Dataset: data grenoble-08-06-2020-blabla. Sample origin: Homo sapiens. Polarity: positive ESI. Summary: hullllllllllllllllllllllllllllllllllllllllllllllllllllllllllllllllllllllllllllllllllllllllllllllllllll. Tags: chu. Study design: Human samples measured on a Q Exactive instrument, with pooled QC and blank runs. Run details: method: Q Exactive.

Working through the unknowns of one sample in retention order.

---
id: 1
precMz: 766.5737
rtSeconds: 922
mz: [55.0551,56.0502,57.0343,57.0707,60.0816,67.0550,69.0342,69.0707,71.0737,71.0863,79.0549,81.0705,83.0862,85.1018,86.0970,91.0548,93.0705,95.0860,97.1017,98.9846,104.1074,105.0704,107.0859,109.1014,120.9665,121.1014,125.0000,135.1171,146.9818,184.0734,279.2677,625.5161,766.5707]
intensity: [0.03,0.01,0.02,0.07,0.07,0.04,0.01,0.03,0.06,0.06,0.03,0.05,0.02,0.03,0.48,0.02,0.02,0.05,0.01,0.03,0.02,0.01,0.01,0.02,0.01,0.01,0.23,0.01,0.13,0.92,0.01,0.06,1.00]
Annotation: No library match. Formula: undetermined. Small ions: 95.0860 C7H11+, 86.0970 C5H12N+, 81.0705 C6H9+, 71.0863 C5H11+.

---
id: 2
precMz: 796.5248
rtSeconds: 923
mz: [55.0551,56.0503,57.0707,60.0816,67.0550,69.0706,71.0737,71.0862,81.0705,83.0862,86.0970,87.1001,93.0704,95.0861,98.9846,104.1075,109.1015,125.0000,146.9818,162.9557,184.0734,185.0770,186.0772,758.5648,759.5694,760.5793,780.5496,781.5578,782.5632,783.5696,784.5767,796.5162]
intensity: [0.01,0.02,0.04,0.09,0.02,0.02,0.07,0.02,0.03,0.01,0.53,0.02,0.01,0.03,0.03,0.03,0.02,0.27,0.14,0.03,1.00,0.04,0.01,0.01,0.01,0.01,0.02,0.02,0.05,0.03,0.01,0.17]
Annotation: Likely the lipid PC 34:2 (C42H80NO8P, [M+K]+). Another ion of the same compound would help confirm this.
Peak formulas, by exact mass: 60.0816 C3H10N+ | 86.0970 C5H12N+

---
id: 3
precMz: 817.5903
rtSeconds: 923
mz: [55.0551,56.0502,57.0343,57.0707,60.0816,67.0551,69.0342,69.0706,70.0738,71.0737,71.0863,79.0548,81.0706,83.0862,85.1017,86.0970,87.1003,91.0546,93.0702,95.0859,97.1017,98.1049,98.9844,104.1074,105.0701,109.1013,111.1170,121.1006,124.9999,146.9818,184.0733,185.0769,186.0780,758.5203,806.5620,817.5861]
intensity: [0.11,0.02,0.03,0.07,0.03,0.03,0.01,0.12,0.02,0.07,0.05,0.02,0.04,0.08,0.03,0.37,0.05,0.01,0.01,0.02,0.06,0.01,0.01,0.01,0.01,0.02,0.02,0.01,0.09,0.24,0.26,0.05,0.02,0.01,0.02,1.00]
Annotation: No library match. Formula: undetermined. Small ions: 111.1170 C8H15+, 97.1017 C7H13+, 95.0859 C7H11+, 86.0970 C5H12N+, 85.1017 C6H13+, 83.0862 C6H11+, 81.0706 C6H9+, 79.0548 C6H7+, 71.0863 C5H11+, 69.0706 C5H9+, 56.0502 C3H6N+.

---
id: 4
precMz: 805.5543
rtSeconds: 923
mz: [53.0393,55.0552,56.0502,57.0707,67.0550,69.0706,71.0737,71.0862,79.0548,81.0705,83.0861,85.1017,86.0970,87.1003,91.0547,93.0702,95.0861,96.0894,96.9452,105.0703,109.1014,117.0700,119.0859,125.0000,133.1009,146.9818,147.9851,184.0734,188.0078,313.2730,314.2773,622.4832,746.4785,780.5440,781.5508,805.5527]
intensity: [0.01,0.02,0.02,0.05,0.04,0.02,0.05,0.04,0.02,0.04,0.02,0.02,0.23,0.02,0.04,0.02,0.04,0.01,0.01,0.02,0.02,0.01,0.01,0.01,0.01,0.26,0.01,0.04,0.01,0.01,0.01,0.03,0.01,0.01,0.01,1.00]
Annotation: Likely the lipid PC 36:4 (C44H80NO8P, [M+Na]+). The selected precursor is its M+1 isotope peak.

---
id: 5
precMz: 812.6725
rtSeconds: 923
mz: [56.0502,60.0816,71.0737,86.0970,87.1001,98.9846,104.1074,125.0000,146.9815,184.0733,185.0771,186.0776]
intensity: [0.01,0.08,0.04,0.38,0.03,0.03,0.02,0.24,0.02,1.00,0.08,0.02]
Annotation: Likely the lipid SM 42:3;O2 (C47H91N2O6P, [M+H]+). The selected precursor is its M+1 isotope peak.

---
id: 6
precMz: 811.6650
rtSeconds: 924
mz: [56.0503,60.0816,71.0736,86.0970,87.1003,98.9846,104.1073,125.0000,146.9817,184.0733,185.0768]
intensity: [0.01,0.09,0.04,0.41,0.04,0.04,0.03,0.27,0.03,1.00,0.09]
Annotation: Likely the lipid SM 42:3;O2 (C47H91N2O6P, [M+H]+).
Peak formulas, by exact mass: 60.0816 C3H10N+ | 86.0970 C5H12N+ | 125.0000 C2H6O4P+ | 184.0733 C5H15NO4P+

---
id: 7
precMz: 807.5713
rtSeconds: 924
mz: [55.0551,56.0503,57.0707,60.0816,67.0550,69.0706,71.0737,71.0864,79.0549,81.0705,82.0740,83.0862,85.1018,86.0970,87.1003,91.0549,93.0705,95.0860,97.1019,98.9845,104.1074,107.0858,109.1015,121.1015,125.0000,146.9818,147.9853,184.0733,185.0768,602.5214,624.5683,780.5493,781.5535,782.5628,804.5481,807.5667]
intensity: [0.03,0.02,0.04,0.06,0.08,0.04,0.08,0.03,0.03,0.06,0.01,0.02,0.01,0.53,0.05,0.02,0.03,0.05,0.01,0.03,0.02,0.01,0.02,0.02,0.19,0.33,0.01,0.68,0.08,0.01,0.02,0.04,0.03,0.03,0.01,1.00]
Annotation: Ion formula probably C44H82NNaO8P+. Class: Glycerophospholipids. The selected precursor is its M+1 isotope peak.

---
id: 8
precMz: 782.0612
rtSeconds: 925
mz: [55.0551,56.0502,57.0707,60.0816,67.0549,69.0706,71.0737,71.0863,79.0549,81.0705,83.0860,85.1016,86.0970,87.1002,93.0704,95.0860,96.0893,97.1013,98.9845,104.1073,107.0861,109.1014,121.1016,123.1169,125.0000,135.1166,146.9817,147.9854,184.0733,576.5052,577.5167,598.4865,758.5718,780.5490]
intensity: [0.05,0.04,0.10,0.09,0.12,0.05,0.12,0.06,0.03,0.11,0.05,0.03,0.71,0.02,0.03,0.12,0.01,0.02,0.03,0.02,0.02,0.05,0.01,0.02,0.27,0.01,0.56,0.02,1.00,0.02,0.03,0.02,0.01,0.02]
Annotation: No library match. Formula: undetermined. Small ions: 95.0860 C7H11+, 86.0970 C5H12N+, 81.0705 C6H9+, 71.0863 C5H11+, 69.0706 C5H9+, 67.0549 C5H7+.

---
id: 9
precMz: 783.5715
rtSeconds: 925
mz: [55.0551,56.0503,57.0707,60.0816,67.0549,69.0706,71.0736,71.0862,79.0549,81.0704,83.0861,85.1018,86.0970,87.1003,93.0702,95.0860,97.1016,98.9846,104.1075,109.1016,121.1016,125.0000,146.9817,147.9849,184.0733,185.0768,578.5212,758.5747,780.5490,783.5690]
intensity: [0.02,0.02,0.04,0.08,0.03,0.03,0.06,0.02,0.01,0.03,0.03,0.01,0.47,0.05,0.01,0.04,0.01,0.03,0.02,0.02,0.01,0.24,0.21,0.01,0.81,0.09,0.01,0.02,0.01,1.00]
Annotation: Ion formula probably C42H82NNaO8P+. The selected precursor is its M+1 isotope peak.

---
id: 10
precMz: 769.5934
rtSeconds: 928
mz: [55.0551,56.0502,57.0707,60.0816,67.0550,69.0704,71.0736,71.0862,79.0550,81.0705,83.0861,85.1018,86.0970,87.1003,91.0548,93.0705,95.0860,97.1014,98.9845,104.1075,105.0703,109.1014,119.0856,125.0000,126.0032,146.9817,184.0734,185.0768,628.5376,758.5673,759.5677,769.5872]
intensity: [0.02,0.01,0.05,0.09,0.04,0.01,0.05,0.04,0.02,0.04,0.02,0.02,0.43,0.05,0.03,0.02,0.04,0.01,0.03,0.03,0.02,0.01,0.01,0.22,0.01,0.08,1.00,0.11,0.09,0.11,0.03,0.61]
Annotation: Likely the lipid PC O-36:4 (C44H82NO7P, [M+H]+). The selected precursor is its M+1 isotope peak.

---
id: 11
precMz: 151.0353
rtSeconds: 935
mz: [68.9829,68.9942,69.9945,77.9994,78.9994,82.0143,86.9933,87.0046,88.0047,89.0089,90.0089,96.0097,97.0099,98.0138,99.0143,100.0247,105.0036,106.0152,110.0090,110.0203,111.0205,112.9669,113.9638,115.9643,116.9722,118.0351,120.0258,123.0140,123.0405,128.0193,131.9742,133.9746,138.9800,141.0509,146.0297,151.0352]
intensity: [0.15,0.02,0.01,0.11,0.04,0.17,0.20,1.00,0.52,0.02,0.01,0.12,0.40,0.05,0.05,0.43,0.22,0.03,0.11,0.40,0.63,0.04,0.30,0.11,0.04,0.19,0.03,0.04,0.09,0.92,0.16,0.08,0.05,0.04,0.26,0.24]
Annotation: Probably not a sample metabolite as such: magnesium adduct ion, MgC5H7N2O2+.

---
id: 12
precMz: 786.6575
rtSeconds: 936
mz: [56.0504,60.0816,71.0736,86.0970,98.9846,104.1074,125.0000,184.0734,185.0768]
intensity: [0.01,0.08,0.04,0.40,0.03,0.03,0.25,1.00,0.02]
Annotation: [M+H]+ of SM 40:2;O2, C45H89N2O6P. The selected precursor is its M+1 isotope peak.

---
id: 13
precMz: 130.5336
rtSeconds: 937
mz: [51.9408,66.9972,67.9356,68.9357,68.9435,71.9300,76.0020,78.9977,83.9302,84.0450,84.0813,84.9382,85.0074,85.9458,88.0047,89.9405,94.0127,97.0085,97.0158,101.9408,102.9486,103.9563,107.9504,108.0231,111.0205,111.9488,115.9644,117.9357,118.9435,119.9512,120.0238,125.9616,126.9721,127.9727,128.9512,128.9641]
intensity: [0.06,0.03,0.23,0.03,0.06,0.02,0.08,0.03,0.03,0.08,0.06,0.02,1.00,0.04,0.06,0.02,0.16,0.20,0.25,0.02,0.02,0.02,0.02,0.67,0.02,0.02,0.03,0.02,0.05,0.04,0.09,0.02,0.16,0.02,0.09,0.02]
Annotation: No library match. Formula: undetermined.

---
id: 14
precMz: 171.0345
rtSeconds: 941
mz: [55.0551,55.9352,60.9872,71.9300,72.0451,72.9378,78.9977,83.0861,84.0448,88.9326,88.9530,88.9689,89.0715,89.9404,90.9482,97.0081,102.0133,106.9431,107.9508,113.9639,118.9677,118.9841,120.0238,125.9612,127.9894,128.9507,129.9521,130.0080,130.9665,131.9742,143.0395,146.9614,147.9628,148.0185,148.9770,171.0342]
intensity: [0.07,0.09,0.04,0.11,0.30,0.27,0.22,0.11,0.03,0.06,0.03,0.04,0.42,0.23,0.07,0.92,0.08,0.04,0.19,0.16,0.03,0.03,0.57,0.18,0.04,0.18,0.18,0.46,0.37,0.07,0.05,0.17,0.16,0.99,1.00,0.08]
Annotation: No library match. Formula: undetermined.

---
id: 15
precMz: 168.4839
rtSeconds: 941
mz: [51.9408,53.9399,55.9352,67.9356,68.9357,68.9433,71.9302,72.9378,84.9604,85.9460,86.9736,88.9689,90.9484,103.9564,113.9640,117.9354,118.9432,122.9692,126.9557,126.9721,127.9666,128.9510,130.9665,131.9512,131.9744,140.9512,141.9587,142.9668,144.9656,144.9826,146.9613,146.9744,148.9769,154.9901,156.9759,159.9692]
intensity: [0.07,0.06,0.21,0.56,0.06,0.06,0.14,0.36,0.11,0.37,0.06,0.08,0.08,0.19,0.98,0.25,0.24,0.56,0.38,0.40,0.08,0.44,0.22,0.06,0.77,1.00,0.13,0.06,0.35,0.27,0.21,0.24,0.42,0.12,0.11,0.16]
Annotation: Likely inorganic or metal-containing ion.
